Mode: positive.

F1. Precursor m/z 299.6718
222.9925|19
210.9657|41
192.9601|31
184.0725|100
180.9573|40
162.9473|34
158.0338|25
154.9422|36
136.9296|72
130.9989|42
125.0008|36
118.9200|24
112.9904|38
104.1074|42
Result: Likely inorganic or metal-containing ion. (p = 0.80). It comes off at 9.4 min.

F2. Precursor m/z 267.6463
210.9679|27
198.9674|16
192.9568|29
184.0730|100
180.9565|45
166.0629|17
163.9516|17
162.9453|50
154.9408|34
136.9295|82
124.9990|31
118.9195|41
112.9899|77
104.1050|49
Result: Likely inorganic or metal-containing ion. A better scan would help confirm this. (p = 0.68). It comes off at 8.7 min.

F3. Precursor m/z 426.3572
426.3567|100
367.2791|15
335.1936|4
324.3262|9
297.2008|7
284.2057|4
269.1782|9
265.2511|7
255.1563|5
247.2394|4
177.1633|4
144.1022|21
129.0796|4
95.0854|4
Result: Ion formula C25H48NO4+; adduct and structure open. It comes off at 9.4 min.

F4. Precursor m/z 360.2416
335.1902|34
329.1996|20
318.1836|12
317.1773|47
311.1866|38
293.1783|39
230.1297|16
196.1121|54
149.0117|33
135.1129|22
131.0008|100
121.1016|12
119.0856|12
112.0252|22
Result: Precursor loses CH5N to 329.1996. By mass alone: 119.0856 C9H11+. It comes off at 9.7 min.

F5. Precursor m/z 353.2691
261.2209|100 = C18H29O+
243.2099|29 = C18H27+
173.1326|25 = C13H17+
163.1475|21 = C12H19+
159.1162|24 = C12H15+
149.1319|36 = C11H17+
147.1167|28 = C11H15+
145.1008|24 = C11H13+
135.1167|37 = C10H15+
131.0853|25 = C10H11+
121.1003|29 = C9H13+
109.1006|22 = C8H13+
107.0842|26 = C8H11+
93.0695|21 = C7H9+
Result: Likely the lipid MG 18:3 (C21H36O4, [M+H]+). (p = 0.83). It comes off at 9.7 min.

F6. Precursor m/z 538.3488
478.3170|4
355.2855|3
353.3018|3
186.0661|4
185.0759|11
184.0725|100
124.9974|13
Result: Ion C26H53NO8P+, likely [M+H]+ of C26H52NO8P; structure open. (p = 0.96). It comes off at 9.2 min.

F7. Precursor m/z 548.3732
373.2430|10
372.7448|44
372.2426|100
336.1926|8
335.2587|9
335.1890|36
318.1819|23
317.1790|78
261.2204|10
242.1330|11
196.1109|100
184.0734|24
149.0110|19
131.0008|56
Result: Tentative composition C28H55NO7P+. A better scan would help confirm this. It comes off at 9.7 min.

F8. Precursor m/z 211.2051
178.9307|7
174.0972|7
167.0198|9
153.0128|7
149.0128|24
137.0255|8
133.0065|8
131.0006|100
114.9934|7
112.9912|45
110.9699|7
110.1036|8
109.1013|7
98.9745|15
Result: By mass alone: 109.1013 C8H13+. It comes off at 9.6 min.

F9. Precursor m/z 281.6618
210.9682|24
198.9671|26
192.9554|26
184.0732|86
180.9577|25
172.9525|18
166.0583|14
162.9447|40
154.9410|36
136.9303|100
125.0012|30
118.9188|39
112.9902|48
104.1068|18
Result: Likely inorganic or metal-containing ion. A better scan would help confirm this. (p = 0.78). It comes off at 9.4 min.

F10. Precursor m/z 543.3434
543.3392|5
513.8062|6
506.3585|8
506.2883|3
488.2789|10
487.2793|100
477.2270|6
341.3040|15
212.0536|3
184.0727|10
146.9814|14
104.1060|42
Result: Precursor loses C4H8 to 487.2793. By mass alone: 104.1060 C5H14NO+. Often a marker: 104.1060 (choline); isomers are possible. It comes off at 9.4 min.

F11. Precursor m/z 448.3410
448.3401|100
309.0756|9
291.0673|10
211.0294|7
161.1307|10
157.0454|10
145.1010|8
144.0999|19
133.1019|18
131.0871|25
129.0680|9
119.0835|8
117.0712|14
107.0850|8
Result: Tentative composition C27H46NO4+. A better scan would help confirm this. It comes off at 9.0 min.

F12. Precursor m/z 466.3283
466.3275|19 = precursor
463.2984|5
449.3224|6
448.3221|5
392.2875|15
317.1763|6
313.3269|8
312.3285|25
303.1827|7
295.3184|22
294.3141|100 = C20H40N+
285.1768|6
155.0070|13
142.0267|5
Result: Tentatively the lipid LPE O-18:1 (C23H48NO6P, [M+H]+). A better scan would help confirm this. (p = 0.55). It comes off at 9.6 min.

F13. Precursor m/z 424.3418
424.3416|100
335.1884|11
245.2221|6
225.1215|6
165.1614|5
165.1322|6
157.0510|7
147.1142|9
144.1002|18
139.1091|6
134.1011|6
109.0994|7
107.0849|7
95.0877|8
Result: Tentative composition C25H46NO4+. It comes off at 8.9 min.

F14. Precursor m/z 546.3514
546.3470|14 = precursor
488.2872|13
487.2805|42
485.2694|10
477.2290|23
462.2684|15
461.2652|58
443.2473|24
342.3055|18
341.3029|100 = C21H41O3+
285.2755|10 = C18H37O2+
207.9991|20
184.0740|48
146.9803|60 = C2H5NaO4P+
Result: Tentatively the lipid LPC 18:0 (C26H54NO7P, [M+Na]+). (p = 0.62). It comes off at 9.3 min.

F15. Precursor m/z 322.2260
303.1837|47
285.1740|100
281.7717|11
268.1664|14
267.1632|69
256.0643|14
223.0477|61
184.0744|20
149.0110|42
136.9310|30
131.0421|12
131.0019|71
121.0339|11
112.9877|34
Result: No confident match or formula. It comes off at 9.6 min.

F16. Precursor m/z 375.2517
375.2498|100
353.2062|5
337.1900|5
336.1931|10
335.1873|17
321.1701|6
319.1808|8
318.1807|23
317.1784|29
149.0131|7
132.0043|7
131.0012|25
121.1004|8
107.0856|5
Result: By mass alone: 121.1004 C9H13+, 107.0856 C8H11+. It comes off at 9.7 min.

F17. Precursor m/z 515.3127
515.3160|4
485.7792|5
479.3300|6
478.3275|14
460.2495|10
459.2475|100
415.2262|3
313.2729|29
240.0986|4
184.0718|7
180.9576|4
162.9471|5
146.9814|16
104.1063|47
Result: Precursor loses C4H8 to 459.2475. By mass alone: 104.1063 C5H14NO+. Often a marker: 104.1063 (choline); isomers are possible. It comes off at 8.7 min.

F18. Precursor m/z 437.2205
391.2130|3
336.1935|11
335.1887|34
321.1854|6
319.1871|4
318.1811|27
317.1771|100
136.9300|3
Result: Ranked ion formulas (unconfirmed): C21H33N4O4S+ (score 0.10, explains 85%). It comes off at 9.7 min.

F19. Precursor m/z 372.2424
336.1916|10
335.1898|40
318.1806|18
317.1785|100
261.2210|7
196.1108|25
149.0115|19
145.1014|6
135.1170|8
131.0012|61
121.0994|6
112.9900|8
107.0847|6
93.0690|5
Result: Tentative composition C23H35NOP+. Possibly formed in the source. Some main peaks are unassigned, so the spectrum may be mixed. It comes off at 9.7 min.

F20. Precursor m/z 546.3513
530.7211|13
487.2780|33 = C23H45NaO7P+
477.2293|24
462.2688|39
461.2610|65 = C21H43NaO7P+
443.2559|25
354.3012|15
342.3086|23
341.3040|100 = C21H41O3+
207.9973|16 = C3H8NNaO6P+
195.0000|20
184.0729|53
176.9914|16 = C3H7NaO5P+
146.9808|49 = C2H5NaO4P+
Result: Tentatively the lipid LPC 18:0 (C26H54NO7P, [M+Na]+). (p = 0.61). It comes off at 9.3 min.

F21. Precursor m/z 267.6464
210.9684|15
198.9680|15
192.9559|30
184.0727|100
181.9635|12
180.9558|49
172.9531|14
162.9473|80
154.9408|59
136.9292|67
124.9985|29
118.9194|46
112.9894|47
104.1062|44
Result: Likely inorganic or metal-containing ion. A better scan would help confirm this. (p = 0.72). It comes off at 8.7 min.

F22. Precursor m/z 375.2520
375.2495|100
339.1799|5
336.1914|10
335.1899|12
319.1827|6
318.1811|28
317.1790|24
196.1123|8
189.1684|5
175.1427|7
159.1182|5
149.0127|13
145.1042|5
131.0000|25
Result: Unknown. It comes off at 9.7 min.

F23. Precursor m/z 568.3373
568.3373|14 = precursor
566.3199|5
550.3325|10
508.2508|13
507.2452|44
385.2791|5
185.0760|7
184.0728|100
181.0213|4
166.0636|4
146.9797|10
124.9994|5 = C2H6O4P+
105.1099|4
104.1064|16 = C5H14NO+
Result: Likely the lipid LPC 22:6 (C30H50NO7P, [M+H]+). A better scan would help confirm this. (p = 0.71). It comes off at 8.5 min.

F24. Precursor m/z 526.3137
421.2699|5 = C21H42O6P+
355.3051|3
354.2992|13 = C21H40NO3+
342.3075|22
341.3047|100 = C21H41O3+
267.2672|5 = C18H35O+
185.0767|6
184.0732|57
173.0201|7 = C3H10O6P+
155.0096|14 = C3H8O5P+
124.9990|3
98.9834|8 = H4O4P+
Result: Tentatively the lipid LPS 18:0 (C24H48NO9P, [M+H]+). (p = 0.57). It comes off at 9.3 min.

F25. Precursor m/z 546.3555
546.3530|20 = precursor
544.3359|3
528.3460|7
485.2653|4
258.1088|6 = C8H21NO6P+
185.0753|10
184.0729|100
146.9818|5
124.9996|5 = C2H6O4P+
104.1063|22 = C5H14NO+
Result: Likely the lipid LPC 20:3 (C28H52NO7P, [M+H]+). (p = 0.71). It comes off at 8.8 min.

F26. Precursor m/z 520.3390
520.3385|21 = precursor
518.3187|5
503.3311|5
502.3343|5
460.2498|7
459.2459|11
314.2756|6
313.2721|18 = C19H37O3+
185.0739|8
184.0730|100
166.0598|5
146.9810|20
125.0001|7 = C2H6O4P+
104.1062|18 = C5H14NO+
Result: Tentatively the lipid LPC 18:2 (C26H50NO7P, [M+H]+). (p = 0.53). It comes off at 8.5 min.

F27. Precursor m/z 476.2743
476.2701|9 = precursor
467.2101|7
449.1982|7
434.2332|28
433.2308|100 = C19H39NaO7P+
425.1803|7
416.2272|7
415.2190|14 = C19H37NaO6P+
353.2592|9
314.2788|12
313.2729|41 = C19H37O3+
194.9987|17
184.0719|7
120.9649|17
Result: Tentatively the lipid LPE 16:0 (C21H44NO7P, [M+Na]+). (p = 0.64). It comes off at 8.6 min.

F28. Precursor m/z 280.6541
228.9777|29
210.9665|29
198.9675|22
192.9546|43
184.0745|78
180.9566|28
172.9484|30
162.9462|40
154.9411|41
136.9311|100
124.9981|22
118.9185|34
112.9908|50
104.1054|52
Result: Likely inorganic or metal-containing ion. (p = 0.80). It comes off at 8.9 min.

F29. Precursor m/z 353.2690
261.2208|100 = C18H29O+
243.2114|34
173.1321|30 = C13H17+
163.1473|28 = C12H19+
161.1319|22 = C12H17+
159.1169|25 = C12H15+
149.1323|42 = C11H17+
147.1165|21 = C11H15+
145.1011|30 = C11H13+
135.1166|35 = C10H15+
131.0846|29 = C10H11+
121.1003|33 = C9H13+
109.1005|22 = C8H13+
107.0847|30 = C8H11+
Result: Likely the lipid MG 18:3 (C21H36O4, [M+H]+). (p = 0.84). It comes off at 9.7 min.

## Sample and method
Species: Mus musculus
Instrument: maXis
Preparation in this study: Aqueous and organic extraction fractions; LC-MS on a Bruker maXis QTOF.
Extract: aqueous
Data set: Mouse dataset
